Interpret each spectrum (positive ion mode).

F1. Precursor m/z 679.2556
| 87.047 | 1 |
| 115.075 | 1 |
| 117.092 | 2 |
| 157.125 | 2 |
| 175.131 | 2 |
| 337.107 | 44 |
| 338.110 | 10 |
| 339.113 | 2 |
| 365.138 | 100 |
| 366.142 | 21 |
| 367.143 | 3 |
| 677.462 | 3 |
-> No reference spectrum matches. Ranked ion formulas (unconfirmed): C31H44NaO15+ (84% of fragment height). tR 9.1 min.

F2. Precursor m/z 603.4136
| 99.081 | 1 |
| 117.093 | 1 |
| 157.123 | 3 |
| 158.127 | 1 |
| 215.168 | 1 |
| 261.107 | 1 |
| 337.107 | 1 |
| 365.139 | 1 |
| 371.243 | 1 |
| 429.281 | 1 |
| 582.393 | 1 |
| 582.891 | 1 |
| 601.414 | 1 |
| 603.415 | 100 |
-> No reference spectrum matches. Formula: undetermined. Small ions: 157.123 C9H17O2+, 99.081 C6H11O+. tR 9.1 min.

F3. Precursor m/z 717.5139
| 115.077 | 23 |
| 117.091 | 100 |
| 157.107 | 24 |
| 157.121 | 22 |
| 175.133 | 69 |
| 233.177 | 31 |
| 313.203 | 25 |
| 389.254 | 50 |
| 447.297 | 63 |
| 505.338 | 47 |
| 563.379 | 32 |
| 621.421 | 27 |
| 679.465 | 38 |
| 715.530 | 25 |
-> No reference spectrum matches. Ranked ion formulas (unconfirmed): C40H69N4O7+ (82% of fragment height). tR 9.2 min.

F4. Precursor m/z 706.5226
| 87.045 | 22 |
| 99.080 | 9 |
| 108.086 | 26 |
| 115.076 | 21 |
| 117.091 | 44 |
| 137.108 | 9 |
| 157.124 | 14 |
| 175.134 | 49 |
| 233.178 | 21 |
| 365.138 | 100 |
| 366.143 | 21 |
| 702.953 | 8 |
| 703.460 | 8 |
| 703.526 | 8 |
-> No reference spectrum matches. Formula: undetermined. Small ions: 137.108 C8H13N2+, 115.076 C6H11O2+, 87.045 C4H7O2+. tR 9.2 min.

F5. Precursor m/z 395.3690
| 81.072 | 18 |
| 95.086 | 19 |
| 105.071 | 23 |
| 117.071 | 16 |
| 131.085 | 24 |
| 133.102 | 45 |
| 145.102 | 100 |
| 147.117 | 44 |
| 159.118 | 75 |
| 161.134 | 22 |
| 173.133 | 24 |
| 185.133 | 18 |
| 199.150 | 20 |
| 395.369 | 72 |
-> Tentative composition C29H47+. Class: Steroids and steroid derivatives. Confidence 0.88. tR 9.2 min.
Peak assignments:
- m/z 95.086 C7H11+
- m/z 105.071 C8H9+
- m/z 131.085 C10H11+
- m/z 133.102 C10H13+
- m/z 145.102 C11H13+
- m/z 147.117 C11H15+
- m/z 173.133 C13H17+
- m/z 185.133 C14H17+
- m/z 395.369 precursor
Chance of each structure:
- Ikshusterol, CCC(CCC(C)C1CCC2C3C(O)C=C4CC(O)CCC4(C)C3CCC12C)C(C)C as [M+H-2H2O]+: 0.19
- Stigmast-4-ene-3,6-diol, CCC(CCC(C)C1CCC2C3CC(O)C4=CC(O)CCC4(C)C3CCC12C)C(C)C as [M+H-2H2O]+: 0.04
- CCC(CCC(C)C1CCC2C3C=CC4=CC=CCC4(C)C3CCC12C)C(C)C as [M+H]+: 0.04
- not listed: 0.73

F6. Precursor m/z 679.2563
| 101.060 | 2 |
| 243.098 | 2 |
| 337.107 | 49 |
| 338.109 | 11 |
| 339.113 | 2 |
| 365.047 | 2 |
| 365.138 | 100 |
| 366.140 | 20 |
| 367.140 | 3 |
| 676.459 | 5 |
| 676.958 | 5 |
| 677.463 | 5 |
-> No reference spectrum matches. Ranked ion formulas (unconfirmed): C31H44NaO15+ (82% of fragment height). tR 9.3 min.

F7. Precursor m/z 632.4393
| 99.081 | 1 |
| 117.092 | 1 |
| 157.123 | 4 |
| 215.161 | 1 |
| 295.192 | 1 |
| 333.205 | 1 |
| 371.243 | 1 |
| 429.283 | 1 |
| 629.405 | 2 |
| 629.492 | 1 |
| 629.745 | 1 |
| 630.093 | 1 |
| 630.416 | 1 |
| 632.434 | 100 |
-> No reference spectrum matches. Formula: undetermined. Small ions: 157.123 C9H17O2+, 117.092 C6H13O2+, 99.081 C6H11O+. tR 9.3 min.

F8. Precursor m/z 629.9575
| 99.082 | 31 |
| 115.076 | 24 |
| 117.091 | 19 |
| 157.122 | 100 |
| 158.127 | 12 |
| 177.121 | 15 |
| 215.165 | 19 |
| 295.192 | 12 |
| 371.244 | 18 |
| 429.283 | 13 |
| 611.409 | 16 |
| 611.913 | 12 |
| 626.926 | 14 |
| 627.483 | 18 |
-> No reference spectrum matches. Formula: undetermined. Small ions: 117.091 C6H13O2+, 115.076 C6H11O2+. tR 9.4 min.

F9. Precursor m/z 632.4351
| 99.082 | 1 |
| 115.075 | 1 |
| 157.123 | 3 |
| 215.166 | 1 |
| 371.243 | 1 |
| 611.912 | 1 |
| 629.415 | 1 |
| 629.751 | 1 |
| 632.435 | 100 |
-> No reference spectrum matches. Ranked ion formulas (unconfirmed): C33H62NO10+ (68% of fragment height). Small ions: 157.123 C9H17O2+. tR 9.4 min.

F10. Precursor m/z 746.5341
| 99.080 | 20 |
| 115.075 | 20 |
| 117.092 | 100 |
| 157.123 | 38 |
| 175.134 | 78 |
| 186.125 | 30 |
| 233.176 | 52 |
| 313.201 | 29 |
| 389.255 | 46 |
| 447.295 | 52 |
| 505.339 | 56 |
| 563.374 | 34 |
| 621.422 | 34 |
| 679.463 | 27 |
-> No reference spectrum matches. Formula: undetermined. Small ions: 157.123 C9H17O2+, 117.092 C6H13O2+. tR 9.4 min.

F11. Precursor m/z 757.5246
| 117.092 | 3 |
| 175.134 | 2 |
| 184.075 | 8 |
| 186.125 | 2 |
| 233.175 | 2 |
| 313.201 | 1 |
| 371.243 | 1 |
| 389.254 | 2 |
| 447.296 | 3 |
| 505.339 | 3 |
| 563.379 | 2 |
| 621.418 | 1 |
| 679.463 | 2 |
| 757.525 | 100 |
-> Tentative composition C42H75N2NaO6P+. Another ion of the same compound would help confirm this. Confidence 0.86. tR 9.4 min.
Peak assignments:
- m/z 117.092 C6H13O2+
- m/z 175.134 C9H19O3+
- m/z 186.125 C11H17NNa+
- m/z 621.418 C35H60NO6P+•
- m/z 757.525 precursor

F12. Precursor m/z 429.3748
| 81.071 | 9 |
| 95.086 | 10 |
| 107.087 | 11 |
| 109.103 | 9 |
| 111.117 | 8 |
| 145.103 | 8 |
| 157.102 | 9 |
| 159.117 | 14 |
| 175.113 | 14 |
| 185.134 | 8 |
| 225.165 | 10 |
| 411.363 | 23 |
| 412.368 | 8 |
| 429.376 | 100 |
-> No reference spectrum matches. Ranked ion formulas (unconfirmed): C26H53O2S+ (66% of fragment height). Precursor loses H2O to 411.363. Small ions: 159.117 C12H15+, 157.102 C12H13+, 111.117 C8H15+, 95.086 C7H11+. tR 9.4 min.

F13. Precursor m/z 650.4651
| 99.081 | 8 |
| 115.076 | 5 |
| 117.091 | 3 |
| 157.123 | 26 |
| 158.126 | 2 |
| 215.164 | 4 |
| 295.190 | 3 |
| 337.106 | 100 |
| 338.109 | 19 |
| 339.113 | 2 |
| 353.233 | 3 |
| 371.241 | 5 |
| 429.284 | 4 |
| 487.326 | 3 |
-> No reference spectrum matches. Formula: undetermined. Small ions: 157.123 C9H17O2+, 99.081 C6H11O+. tR 9.6 min.

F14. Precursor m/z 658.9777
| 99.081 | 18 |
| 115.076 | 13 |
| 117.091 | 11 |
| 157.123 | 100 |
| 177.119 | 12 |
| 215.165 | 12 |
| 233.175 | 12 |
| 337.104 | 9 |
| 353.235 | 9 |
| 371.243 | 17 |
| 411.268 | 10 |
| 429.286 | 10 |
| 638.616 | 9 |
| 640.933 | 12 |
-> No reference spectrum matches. Formula: undetermined. Small ions: 157.123 C9H17O2+, 115.076 C6H11O2+, 99.081 C6H11O+. tR 9.6 min.

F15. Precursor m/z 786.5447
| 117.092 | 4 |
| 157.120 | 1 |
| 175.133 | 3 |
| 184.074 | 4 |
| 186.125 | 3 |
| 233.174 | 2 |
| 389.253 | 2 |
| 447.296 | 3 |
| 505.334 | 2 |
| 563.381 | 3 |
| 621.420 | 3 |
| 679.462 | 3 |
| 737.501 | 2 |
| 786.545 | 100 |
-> Tentative composition C44H78NNaO7P+. Another ion of the same compound would help confirm this. Confidence 0.65. tR 9.6 min.
Peak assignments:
- m/z 175.133 C9H19O3+
- m/z 186.125 C11H17NNa+
- m/z 233.174 C12H25O4+
- m/z 563.381 C31H57NaO5P+
- m/z 679.462 C37H69NaO7P+
- m/z 786.545 precursor

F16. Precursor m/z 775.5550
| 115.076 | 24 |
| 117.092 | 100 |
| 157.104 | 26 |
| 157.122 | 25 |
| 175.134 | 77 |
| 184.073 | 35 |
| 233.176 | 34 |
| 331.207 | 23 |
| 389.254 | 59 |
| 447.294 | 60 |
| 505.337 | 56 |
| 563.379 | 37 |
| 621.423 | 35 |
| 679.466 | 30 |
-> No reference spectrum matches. Formula: undetermined. Small ions: 117.092 C6H13O2+, 115.076 C6H11O2+. tR 9.6 min.

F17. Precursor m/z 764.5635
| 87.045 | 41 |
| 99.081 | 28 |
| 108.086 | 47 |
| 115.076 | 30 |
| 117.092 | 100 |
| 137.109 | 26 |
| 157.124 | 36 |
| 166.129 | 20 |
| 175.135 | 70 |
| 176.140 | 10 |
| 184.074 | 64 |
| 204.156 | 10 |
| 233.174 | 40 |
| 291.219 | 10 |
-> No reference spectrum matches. Formula: undetermined. Small ions: 117.092 C6H13O2+, 115.076 C6H11O2+, 99.081 C6H11O+. tR 9.6 min.

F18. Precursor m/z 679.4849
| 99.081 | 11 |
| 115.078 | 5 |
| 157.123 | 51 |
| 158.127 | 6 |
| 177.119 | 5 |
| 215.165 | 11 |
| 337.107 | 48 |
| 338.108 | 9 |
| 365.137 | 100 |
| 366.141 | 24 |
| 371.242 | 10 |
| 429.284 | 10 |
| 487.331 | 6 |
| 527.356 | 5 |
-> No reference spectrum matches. Formula: undetermined. Small ions: 157.123 C9H17O2+, 99.081 C6H11O+. tR 9.8 min.

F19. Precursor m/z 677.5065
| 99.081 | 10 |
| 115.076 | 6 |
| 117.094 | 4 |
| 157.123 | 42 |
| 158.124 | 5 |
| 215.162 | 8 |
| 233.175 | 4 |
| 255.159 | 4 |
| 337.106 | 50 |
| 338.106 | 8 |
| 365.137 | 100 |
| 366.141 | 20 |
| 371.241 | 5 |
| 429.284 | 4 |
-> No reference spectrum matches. Formula: undetermined. Small ions: 157.123 C9H17O2+, 115.076 C6H11O2+, 99.081 C6H11O+. tR 9.8 min.

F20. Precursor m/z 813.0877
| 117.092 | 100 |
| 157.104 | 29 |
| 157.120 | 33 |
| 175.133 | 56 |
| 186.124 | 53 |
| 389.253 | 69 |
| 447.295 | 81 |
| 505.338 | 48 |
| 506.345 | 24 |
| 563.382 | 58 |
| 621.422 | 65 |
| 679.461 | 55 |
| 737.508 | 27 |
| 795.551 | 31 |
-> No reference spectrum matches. Formula: undetermined. Small ions: 117.092 C6H13O2+. tR 9.8 min.

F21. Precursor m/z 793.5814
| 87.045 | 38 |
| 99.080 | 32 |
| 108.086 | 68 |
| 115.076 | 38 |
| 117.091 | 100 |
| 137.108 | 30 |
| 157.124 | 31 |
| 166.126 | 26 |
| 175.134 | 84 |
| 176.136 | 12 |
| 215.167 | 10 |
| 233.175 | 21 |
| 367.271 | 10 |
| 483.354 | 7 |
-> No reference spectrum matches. Formula: undetermined. Small ions: 137.108 C8H13N2+, 115.076 C6H11O2+. tR 9.9 min.

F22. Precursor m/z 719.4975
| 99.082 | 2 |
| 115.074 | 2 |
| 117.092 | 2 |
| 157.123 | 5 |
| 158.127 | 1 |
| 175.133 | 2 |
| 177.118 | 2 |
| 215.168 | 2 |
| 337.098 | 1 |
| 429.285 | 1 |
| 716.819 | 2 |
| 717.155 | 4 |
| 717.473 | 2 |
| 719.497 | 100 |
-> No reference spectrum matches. Formula: undetermined. Small ions: 157.123 C9H17O2+, 117.092 C6H13O2+. tR 9.9 min.

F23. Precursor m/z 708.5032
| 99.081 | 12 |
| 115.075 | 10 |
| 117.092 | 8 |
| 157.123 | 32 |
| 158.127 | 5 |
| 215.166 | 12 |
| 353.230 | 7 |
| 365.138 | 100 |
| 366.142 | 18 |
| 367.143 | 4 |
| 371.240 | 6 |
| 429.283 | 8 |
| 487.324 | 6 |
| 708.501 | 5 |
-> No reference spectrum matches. Formula: undetermined. Small ions: 157.123 C9H17O2+, 117.092 C6H13O2+, 99.081 C6H11O+. tR 9.9 min.

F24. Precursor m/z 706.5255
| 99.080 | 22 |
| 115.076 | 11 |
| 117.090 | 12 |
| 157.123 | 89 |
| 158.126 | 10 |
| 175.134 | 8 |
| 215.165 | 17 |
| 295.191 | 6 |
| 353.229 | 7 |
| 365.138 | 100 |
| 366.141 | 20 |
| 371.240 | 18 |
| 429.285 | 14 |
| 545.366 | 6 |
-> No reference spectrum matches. Formula: undetermined. Small ions: 157.123 C9H17O2+, 115.076 C6H11O2+. tR 10.0 min.

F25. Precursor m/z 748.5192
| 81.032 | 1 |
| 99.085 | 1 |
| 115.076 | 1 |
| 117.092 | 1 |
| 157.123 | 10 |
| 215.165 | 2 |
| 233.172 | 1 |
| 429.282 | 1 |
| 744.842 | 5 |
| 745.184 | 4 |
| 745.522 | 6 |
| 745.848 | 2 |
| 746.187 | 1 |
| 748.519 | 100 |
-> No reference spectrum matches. Formula: undetermined. Small ions: 157.123 C9H17O2+, 117.092 C6H13O2+, 115.076 C6H11O2+. tR 10.1 min.

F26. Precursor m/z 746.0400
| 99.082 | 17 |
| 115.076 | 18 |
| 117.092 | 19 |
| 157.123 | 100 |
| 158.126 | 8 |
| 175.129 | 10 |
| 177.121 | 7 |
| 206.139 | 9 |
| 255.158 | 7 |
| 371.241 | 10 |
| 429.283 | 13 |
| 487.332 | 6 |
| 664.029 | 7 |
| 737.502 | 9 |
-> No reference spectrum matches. Formula: undetermined. Small ions: 157.123 C9H17O2+, 117.092 C6H13O2+, 115.076 C6H11O2+. tR 10.2 min.

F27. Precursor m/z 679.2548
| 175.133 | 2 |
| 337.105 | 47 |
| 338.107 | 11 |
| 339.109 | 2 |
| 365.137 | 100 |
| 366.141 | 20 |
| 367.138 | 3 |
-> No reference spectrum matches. Ranked ion formulas (unconfirmed): C33H43O15+ (100% of fragment height); C31H44NaO15+ (100% of fragment height). tR 10.3 min.

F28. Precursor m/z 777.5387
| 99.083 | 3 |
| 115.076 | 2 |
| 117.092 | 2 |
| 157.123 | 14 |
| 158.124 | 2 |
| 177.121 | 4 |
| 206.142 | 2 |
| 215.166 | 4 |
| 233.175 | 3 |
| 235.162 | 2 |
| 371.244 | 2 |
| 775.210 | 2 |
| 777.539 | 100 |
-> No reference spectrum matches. Formula: undetermined. Small ions: 157.123 C9H17O2+, 117.092 C6H13O2+, 115.076 C6H11O2+. tR 10.4 min.

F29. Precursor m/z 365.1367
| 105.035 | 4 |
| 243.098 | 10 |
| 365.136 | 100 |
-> Tentative composition C20H22NaO5+. Confidence 0.63. tR 10.4 min.
Peak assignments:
- m/z 243.098 C13H16NaO3+
- m/z 365.136 precursor
Chance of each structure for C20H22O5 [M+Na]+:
- Di(propylene glycol) dibenzoate, CC(COCC(C)OC(=O)c1ccccc1)OC(=O)c1ccccc1: 0.29
- 2-(2-benzoyloxypropoxy)propyl benzoate, CC(COC(=O)c1ccccc1)OCC(C)OC(=O)c1ccccc1: 0.09
- 3-(3-benzoyloxypropoxy)propyl benzoate, O=C(OCCCOCCCOC(=O)c1ccccc1)c1ccccc1: 0.06
- [2-(benzoyloxymethyl)-2-(hydroxymethyl)butyl] benzoate, CCC(CO)(COC(=O)c1ccccc1)COC(=O)c1ccccc1: 0.05
- not listed: 0.51

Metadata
Sample origin: Homo sapiens
Acquired on: maXis
Preparation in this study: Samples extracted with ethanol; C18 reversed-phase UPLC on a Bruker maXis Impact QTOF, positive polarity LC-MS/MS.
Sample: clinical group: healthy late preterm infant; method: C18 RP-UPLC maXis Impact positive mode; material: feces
